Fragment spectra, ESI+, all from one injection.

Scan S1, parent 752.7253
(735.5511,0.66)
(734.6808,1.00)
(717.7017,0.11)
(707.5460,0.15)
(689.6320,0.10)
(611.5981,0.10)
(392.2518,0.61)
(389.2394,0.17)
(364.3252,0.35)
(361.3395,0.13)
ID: Ion formula probably C51H94NO2+. Much of the strong signal is not assigned to this ion. It comes off at 75.3 min.

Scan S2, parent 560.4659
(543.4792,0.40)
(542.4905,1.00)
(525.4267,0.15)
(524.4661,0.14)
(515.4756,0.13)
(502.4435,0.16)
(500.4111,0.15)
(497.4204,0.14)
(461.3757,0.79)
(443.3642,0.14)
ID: Ion formula probably C35H62NO4+. This scan alone may not settle the call. It comes off at 75.3 min.

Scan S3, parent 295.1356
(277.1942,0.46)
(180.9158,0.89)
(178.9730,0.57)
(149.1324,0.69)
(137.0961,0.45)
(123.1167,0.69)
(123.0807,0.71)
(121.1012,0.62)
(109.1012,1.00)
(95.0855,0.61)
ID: Fragments with one fitting formula: 149.1324 C11H17+, 137.0961 C9H13O+, 123.1167 C9H15+, 123.0807 C8H11O+, 121.1012 C9H13+, 109.1012 C8H13+, 95.0855 C7H11+. It comes off at 75.4 min.

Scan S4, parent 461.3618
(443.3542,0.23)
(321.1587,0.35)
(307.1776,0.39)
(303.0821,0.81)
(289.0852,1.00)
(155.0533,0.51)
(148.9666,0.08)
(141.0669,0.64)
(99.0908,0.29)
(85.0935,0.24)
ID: The ion is C29H49O4+. This scan alone may not settle the call. Much of the strong signal is not assigned to this ion. It comes off at 75.5 min.

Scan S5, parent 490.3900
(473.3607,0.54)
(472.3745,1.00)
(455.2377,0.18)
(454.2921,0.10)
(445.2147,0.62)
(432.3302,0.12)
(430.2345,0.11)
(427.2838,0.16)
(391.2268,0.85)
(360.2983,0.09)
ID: Ion formula probably C30H52NO4+. This scan alone may not settle the call. It comes off at 75.5 min.

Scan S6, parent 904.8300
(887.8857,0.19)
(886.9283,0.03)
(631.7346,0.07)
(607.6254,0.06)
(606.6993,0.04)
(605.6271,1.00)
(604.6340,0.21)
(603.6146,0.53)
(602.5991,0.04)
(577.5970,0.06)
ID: Ion formula probably C57H110NO6+. This scan alone may not settle the call. It comes off at 75.6 min.

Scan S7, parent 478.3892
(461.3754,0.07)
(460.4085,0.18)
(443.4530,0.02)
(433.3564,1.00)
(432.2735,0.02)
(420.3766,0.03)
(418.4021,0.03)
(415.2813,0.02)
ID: Ranked ion formulas (unconfirmed): C29H52NO4+, score 0.32. It comes off at 75.6 min.

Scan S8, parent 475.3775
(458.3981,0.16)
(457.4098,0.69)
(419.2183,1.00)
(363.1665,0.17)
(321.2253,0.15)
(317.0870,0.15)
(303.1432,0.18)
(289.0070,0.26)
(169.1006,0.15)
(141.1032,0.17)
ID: Ion formula probably C30H51O4+. This scan alone may not settle the call. Much of the strong signal is not assigned to this ion. It comes off at 75.7 min.

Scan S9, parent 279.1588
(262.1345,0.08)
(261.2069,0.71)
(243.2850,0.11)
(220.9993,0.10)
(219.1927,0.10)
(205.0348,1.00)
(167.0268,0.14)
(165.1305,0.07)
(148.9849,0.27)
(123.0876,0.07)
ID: The ion is C16H23O4+. This scan alone may not settle the call. Much of the strong signal is not assigned to this ion. It comes off at 75.7 min.

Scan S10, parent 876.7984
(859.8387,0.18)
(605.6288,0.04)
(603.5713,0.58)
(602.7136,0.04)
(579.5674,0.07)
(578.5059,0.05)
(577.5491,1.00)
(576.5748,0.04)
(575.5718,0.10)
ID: The ion is C55H106NO6+. This scan alone may not settle the call. Much of the strong signal is not assigned to this ion. It comes off at 75.8 min.

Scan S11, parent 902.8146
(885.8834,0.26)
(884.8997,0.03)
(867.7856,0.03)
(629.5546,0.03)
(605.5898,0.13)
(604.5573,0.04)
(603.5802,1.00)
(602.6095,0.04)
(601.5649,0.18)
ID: Ion formula probably C57H108NO6+. It comes off at 75.9 min.

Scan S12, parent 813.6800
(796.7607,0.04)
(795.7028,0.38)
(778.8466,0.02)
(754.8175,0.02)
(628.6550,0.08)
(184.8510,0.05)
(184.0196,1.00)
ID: Ion formula probably C47H94N2O6P+. This scan alone may not settle the call. It comes off at 75.9 min.

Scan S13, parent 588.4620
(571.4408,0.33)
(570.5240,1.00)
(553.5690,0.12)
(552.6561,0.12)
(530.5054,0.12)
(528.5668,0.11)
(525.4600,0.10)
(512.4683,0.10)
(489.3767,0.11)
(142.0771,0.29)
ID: Ion formula probably C36H62NO5+. This scan alone may not settle the call. It comes off at 76.0 min.

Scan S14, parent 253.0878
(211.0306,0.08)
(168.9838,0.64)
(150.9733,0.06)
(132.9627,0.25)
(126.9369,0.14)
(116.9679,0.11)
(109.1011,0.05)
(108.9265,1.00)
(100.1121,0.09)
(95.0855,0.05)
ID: Fragments with one fitting formula: 109.1011 C8H13+. It comes off at 76.0 min.

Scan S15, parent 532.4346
(515.4091,1.00) C33H55O4+ loss of NH3
(514.4778,0.41)
(513.7990,0.04)
(497.4863,0.05)
(487.4023,0.07)
(473.4334,0.04) C32H57O2+ loss of CHNO2
(472.2401,0.09)
(469.4566,0.05)
(433.3491,0.39)
(142.1326,0.04)
ID: Ion formula probably C33H58NO4+. It comes off at 76.1 min.

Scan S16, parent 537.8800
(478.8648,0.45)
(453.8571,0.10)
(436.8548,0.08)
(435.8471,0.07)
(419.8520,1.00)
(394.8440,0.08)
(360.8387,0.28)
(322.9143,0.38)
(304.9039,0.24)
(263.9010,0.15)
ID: Reads as inorganic or metal-containing ion. It comes off at 76.2 min.

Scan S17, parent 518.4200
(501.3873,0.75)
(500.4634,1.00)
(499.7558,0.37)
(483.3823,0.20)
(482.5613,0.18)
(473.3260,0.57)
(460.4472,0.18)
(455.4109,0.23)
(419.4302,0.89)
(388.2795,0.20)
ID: Ion formula probably C32H56NO4+. It comes off at 76.2 min.

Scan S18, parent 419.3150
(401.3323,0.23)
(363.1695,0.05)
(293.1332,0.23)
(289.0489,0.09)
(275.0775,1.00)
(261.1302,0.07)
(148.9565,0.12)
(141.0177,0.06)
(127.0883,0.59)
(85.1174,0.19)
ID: Ion formula probably C26H43O4+. Much of the strong signal is not assigned to this ion. It comes off at 76.4 min.

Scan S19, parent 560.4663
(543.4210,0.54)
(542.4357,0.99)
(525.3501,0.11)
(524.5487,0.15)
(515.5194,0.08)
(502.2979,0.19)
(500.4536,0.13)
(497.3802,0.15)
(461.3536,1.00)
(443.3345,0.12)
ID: Ion formula probably C35H62NO4+. This scan alone may not settle the call. It comes off at 76.4 min.

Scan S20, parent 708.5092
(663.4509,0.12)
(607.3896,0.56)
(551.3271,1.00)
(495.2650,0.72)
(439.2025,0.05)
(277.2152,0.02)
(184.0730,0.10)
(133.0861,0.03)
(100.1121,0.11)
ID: Precursor loses C2H7N to 663.4509. Fragments with one fitting formula: 100.1121 C6H14N+. Ranked ion formulas (unconfirmed): C46H66N3O3+, score 0.12. It comes off at 76.5 min.

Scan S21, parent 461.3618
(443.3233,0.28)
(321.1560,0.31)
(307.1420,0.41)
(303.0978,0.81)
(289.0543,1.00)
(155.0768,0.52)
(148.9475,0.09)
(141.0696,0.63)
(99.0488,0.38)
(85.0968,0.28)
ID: The ion is C29H49O4+. This scan alone may not settle the call. Much of the strong signal is not assigned to this ion. It comes off at 76.6 min.

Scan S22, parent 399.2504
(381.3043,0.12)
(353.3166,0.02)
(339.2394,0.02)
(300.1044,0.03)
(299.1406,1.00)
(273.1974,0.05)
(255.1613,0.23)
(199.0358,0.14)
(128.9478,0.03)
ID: The ion is C18H40O7P+. This scan alone may not settle the call. Much of the strong signal is not assigned to this ion. It comes off at 76.7 min.

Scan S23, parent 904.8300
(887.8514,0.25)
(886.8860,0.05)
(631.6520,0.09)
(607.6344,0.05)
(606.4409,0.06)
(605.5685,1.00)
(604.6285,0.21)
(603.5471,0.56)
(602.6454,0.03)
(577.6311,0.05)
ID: Ion formula probably C57H110NO6+. It comes off at 76.8 min.

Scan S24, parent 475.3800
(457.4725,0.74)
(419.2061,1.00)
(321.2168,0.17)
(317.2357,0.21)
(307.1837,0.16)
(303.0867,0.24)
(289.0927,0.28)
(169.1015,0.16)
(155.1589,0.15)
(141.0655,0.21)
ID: Fragments with one fitting formula: 169.1015 C13H13+, 141.0655 C6H9N2O2+. It comes off at 76.8 min.

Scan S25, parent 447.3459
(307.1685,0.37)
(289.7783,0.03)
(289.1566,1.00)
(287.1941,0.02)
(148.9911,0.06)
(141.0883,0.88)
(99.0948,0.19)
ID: Ion formula probably C28H47O4+. Much of the strong signal is not assigned to this ion. It comes off at 76.9 min.

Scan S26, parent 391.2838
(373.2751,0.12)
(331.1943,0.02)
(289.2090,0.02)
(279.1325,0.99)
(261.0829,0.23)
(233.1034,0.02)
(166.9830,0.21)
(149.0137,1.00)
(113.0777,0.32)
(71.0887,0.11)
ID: Ion formula probably C24H39O4+. Much of the strong signal is not assigned to this ion. It comes off at 76.9 min.

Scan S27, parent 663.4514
(607.3904,0.16) C38H56O4P+ loss of C4H8
(551.3273,0.61) C34H48O4P+
(495.2654,1.00) C30H40O4P+
(439.2026,0.15) C26H32O4P+
ID: [M+H]+ of C42H63O4P, probably Tris(2,4-di-tert-butylphenyl)phosphate, CC(C)(C)c1ccc(OP(=O)(Oc2ccc(C(C)(C)C)cc2C(C)(C)C)Oc2ccc(C(C)(C)C)cc2C(C)(C)C)c(C(C)(C)C)c1. Class: Organic phosphoric acids and derivatives. It comes off at 76.9 min.
Ranked candidates for C42H63O4P [M+H]+: Tris(2,4-di-tert-butylphenyl)phosphate, CC(C)(C)c1ccc(OP(=O)(Oc2ccc(C(C)(C)C)cc2C(C)(C)C)Oc2ccc(C(C)(C)C)cc2C(C)(C)C)c(C(C)(C)C)c1: 80% | tris(3,5-ditert-butylphenyl) phosphate, CC(C)(C)c1cc(OP(=O)(Oc2cc(C(C)(C)C)cc(C(C)(C)C)c2)Oc2cc(C(C)(C)C)cc(C(C)(C)C)c2)cc(C(C)(C)C)c1: 4% | none of these: 16%

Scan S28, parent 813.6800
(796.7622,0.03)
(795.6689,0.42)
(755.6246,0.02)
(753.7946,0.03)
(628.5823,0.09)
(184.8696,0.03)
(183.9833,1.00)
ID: Ion formula probably C47H94N2O6P+. This scan alone may not settle the call. Much of the strong signal is not assigned to this ion. It comes off at 77.0 min.

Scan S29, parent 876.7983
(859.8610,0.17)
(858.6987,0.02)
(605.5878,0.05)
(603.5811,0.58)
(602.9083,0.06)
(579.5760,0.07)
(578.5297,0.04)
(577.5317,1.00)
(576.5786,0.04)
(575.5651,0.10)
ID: The ion is C55H106NO6+. This scan alone may not settle the call. It comes off at 77.0 min.

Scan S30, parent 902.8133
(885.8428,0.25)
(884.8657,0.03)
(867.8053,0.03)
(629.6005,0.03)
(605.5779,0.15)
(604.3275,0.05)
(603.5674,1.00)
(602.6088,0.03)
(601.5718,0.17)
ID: Ion formula probably C57H108NO6+. This scan alone may not settle the call. It comes off at 77.0 min.

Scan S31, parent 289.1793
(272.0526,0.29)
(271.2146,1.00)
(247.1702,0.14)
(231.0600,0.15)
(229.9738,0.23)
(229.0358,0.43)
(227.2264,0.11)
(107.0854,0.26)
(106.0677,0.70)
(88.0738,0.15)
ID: Ion formula probably C18H25O3+. This scan alone may not settle the call. Much of the strong signal is not assigned to this ion. It comes off at 77.1 min.

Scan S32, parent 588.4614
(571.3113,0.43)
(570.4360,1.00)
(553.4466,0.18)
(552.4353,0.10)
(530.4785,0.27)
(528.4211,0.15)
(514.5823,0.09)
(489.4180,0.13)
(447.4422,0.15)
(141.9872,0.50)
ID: Ion formula probably C36H62NO5+. This scan alone may not settle the call. It comes off at 77.1 min.

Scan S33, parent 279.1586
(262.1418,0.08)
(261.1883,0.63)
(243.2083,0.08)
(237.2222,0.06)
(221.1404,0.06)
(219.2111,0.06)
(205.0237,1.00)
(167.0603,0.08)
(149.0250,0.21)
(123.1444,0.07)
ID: The ion is C16H23O4+. This scan alone may not settle the call. Much of the strong signal is not assigned to this ion. It comes off at 77.2 min.

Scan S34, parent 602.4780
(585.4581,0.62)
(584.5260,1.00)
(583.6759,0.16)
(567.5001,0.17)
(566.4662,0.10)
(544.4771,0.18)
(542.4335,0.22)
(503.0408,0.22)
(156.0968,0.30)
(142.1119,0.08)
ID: Ion formula probably C37H64NO5+. This scan alone may not settle the call. It comes off at 77.2 min.

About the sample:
Species: Mus musculus
Acquired on: LTQ Orbitrap Velos
Sample metadata: method: lipidomics LC-MS/MS positive mode, LTQ Orbitrap Velos; material: lung; time: 4 days
Study: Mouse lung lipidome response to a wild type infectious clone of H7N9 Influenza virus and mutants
